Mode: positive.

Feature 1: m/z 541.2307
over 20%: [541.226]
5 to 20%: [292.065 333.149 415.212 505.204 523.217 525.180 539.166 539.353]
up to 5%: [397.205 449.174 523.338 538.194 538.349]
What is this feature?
Mass differences fit H2O to 523.217, 2 H2O to 505.204. No confident formula. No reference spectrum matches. Elutes at 15.2 min.

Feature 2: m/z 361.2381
over 20%: [109.064 [C7H9O+] 269.189 [C19H25O+] 297.218 [C21H29O+] 343.222 [C22H31O3+] 344.233 361.235 [C22H33O4+ (precursor)]]
5 to 20%: [97.058 105.077 267.186 279.208 [C21H27+] 304.172 307.204 [C22H27O+] 315.226 325.205]
What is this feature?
C22H33O4+; most likely C22H32O4 as [M+H]+. No structure assigned. Elutes at 15.4 min.
Chance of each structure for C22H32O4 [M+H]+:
9alpha-hydroxy-3-oxo-23,24-bisnorchol-4-en-22-oate, CC(C(=O)O)C1CCC2C3CCC4=CC(=O)CCC4(C)C3(O)CCC12C: 0.38
not listed: 0.62

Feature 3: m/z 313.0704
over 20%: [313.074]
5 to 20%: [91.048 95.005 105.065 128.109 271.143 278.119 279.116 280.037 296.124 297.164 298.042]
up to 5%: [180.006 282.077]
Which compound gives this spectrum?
No confident formula. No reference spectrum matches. Elutes at 15.4 min.

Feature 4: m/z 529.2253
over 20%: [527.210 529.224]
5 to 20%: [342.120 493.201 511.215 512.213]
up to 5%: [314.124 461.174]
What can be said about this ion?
Mass differences fit H2O to 511.215, 2 H2O to 493.201. Formula candidates: C33H29N4O3+ 0.12; C30H30FN4O4+ 0.10. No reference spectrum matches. Elutes at 15.4 min.

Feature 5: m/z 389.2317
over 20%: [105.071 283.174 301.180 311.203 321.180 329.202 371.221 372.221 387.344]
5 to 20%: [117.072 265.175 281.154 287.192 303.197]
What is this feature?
Mass differences fit H2O to 371.221. No confident formula. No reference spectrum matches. Elutes at 15.6 min.

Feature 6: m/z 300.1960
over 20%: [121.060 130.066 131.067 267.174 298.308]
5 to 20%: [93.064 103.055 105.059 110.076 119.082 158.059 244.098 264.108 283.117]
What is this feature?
Best ion formula, uncertain: C19H26NO2+. Elutes at 15.6 min.

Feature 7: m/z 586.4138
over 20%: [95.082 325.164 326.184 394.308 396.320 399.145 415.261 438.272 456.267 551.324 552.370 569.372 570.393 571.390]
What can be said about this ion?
Formula candidates: C35H56NO6+ 0.24. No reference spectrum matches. Elutes at 15.7 min.

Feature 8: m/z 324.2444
over 20%: [280.179 [C18H22N3+] 324.243 [C21H30N3+ (precursor)]]
5 to 20%: [281.180]
up to 5%: [106.066 [C7H8N+] 113.020 121.082 122.094 131.060 [C8H7N2+] 132.060 150.127 [C10H16N+ from *c1ccc(N(CC)CC)cc1] 266.174 282.182 294.195 [C19H24N3+] 305.186]
Annotation?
[M+H]+ of C21H29N3, probably 4-[4-(diethylamino)benzenecarboximidoyl]-N,N-diethylaniline, CCN(CC)c1ccc(C(=N)c2ccc(N(CC)CC)cc2)cc1. Elutes at 15.8 min.
Chance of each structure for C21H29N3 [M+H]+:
4-[4-(diethylamino)benzenecarboximidoyl]-N,N-diethylaniline, CCN(CC)c1ccc(C(=N)c2ccc(N(CC)CC)cc2)cc1: 0.72
not listed: 0.28

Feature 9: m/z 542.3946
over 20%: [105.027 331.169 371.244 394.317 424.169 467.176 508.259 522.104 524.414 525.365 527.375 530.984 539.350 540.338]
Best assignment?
Mass differences fit NH3 to 525.365. No confident formula. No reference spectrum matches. Elutes at 15.9 min.

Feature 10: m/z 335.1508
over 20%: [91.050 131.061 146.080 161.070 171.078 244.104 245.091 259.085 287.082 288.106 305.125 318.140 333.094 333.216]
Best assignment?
Formula candidates: C19H19N4O2+ 0.11. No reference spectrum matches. Elutes at 15.9 min.

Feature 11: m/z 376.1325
over 20%: [311.131 330.123 [C20H16N3O2+] 331.129]
5 to 20%: [140.046 281.111]
up to 5%: [325.150]
Annotation?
Best ion formula, uncertain: C21H18N3O4+. A better scan would help confirm this. Elutes at 15.9 min.
Chance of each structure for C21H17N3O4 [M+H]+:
O=C(NC(Cc1ccc(O)cc1)C(=O)O)c1cc2c(cn1)[nH]c1ccccc12: 0.11
O=C(NC(Cc1ccc(O)cc1)C(=O)O)c1nccc2c1[nH]c1ccccc12 (in silico): 0.06
not listed: 0.83

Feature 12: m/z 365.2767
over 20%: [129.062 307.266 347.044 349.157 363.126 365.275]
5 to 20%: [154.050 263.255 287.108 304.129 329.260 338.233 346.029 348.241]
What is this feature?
Best ion formula, uncertain: C19H38N2NaO3+. This ion alone may not settle the call. Some main peaks are unassigned, so the spectrum may be mixed. Elutes at 16.0 min.

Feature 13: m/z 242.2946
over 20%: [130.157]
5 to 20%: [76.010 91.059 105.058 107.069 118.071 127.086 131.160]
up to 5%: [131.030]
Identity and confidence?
No confident formula. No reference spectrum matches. Elutes at 16.1 min.

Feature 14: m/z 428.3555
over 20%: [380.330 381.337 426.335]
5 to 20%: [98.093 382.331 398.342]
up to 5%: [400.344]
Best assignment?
Mass differences fit CH2O to 398.342. Formula candidates: C28H46NO2+ 0.34; C25H50NO2S+ 0.09. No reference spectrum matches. Elutes at 16.2 min.

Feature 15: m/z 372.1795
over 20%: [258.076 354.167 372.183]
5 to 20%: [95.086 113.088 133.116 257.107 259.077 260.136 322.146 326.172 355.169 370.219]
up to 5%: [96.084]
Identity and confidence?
Best ion formula, uncertain: C21H26NO5+. Elutes at 16.2 min.

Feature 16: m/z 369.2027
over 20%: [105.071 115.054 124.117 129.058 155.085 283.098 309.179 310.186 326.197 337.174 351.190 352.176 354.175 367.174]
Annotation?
Best ion formula, uncertain: C21H30NaO4+. This ion alone may not settle the call. Elutes at 16.3 min.

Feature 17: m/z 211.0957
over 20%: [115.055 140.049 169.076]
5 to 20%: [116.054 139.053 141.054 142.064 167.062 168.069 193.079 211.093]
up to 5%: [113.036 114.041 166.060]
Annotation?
Formula candidates: C12H11N4+ 0.17. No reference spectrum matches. Elutes at 16.3 min.

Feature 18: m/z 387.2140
over 20%: [91.050 105.068 109.099 119.083 121.064 [C8H9O+] 263.136 264.149 281.165 282.193 291.176 [C21H23O+] 309.181 351.196 369.201 [C21H30NaO4+]]
5 to 20%: [107.095]
Best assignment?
[M+Na]+ of C21H32O5; best candidate, uncertain: Tetrahydrocortisone, CC12CCC(O)CC1CCC1C2C(=O)CC2(C)C1CCC2(O)C(=O)CO. Elutes at 16.4 min.
Chance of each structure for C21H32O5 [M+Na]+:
Tetrahydrocortisone, CC12CCC(O)CC1CCC1C2C(=O)CC2(C)C1CCC2(O)C(=O)CO: 0.58
not listed: 0.42

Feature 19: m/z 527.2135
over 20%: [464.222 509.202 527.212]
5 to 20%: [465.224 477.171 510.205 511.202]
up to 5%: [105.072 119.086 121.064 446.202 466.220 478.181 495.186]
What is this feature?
Mass differences fit H2O to 509.202, CH4O to 495.186. No confident formula. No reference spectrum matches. Elutes at 16.7 min.

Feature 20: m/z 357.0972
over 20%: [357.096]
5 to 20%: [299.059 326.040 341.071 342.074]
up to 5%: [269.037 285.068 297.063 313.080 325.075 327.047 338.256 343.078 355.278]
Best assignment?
Best ion formula, uncertain: C19H17O7+. Elutes at 16.8 min.

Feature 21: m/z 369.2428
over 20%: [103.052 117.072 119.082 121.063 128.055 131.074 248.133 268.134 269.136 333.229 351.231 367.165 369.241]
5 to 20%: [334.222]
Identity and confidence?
Composition C24H33O3+; not identified further. This ion alone may not settle the call. Some main peaks are unassigned, so the spectrum may be mixed. Elutes at 17.0 min.

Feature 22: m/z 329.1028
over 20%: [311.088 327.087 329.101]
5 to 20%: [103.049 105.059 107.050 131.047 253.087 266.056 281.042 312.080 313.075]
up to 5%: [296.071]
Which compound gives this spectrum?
C18H17O6+; most likely C18H16O6 as [M+H]+. No structure assigned. Elutes at 17.1 min.

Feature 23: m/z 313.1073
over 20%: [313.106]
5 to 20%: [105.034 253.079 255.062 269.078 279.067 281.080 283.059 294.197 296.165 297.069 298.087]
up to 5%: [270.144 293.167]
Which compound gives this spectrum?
C18H17O5+; most likely C18H16O5 as [M+H]+. No structure assigned. Elutes at 17.1 min.

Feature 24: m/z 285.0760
over 20%: [285.074 [C16H13O5+ (precursor)]]
5 to 20%: [124.014]
up to 5%: [91.057 95.050 [C6H7O+] 96.021 99.044 [C5H7O2+] 107.051 108.019 120.054 121.029 [C7H5O2+] 141.067 [C11H9+] 268.269 270.051 271.074]
What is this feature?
C16H13O5+; most likely C16H12O5 as [M+H]+. No structure assigned. Elutes at 17.2 min.
Chance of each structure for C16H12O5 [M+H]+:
Genkwanin, COc1cc(O)c2c(=O)cc(-c3ccc(O)cc3)oc2c1: 0.17
4',7-Dihydroxy-6-methoxyflavone, COc1cc2c(=O)cc(-c3ccc(O)cc3)oc2cc1O: 0.10
6-hydroxy-2-(4-hydroxyphenyl)-7-methoxychromen-4-one, COc1cc2oc(-c3ccc(O)cc3)cc(=O)c2cc1O: 0.07
Thevetiaflavone, COc1cc(O)cc2oc(-c3ccc(O)cc3)cc(=O)c12: 0.05
not listed: 0.61

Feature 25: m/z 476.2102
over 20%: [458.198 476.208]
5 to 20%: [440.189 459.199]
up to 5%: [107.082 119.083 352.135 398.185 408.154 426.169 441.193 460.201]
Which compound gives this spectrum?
Mass differences fit H2O to 458.198, 2 H2O to 440.189. No confident formula. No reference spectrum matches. Elutes at 17.3 min.

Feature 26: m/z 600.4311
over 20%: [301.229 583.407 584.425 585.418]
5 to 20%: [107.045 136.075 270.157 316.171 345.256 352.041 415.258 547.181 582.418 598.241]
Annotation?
Mass differences fit H2O to 582.418. Formula candidates: C35H58N3O5+ 0.33. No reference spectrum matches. Elutes at 17.3 min.

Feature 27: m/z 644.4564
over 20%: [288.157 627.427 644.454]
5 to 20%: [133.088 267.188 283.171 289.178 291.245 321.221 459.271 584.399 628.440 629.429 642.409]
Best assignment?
Mass differences fit NH3 to 627.427. Formula candidates: C37H62N3O6+ 0.10. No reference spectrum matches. Elutes at 17.3 min.

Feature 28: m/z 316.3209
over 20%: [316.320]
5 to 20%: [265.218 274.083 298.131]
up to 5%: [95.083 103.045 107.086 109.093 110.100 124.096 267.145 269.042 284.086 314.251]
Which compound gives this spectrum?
Low-mass fragments fit 107.086 C8H11+. No confident formula. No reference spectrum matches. Elutes at 17.4 min.

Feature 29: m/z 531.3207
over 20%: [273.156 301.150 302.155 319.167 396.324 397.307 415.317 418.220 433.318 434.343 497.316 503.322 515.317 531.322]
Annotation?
Mass differences fit CO to 503.322. Formula candidates: C28H43N4O6+ 0.11. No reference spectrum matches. Elutes at 17.4 min.

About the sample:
Sample origin: Bacteria (unidentified marine isolate)
Instrument: micrOTOF-Q II
Sample: extract: ethyl acetate; insecticidal activity class: C; method: C18 reverse phase, ESI positive, micrOTOF-Q II; material: bacterial culture extract; medium: A1 liquid medium
Dataset: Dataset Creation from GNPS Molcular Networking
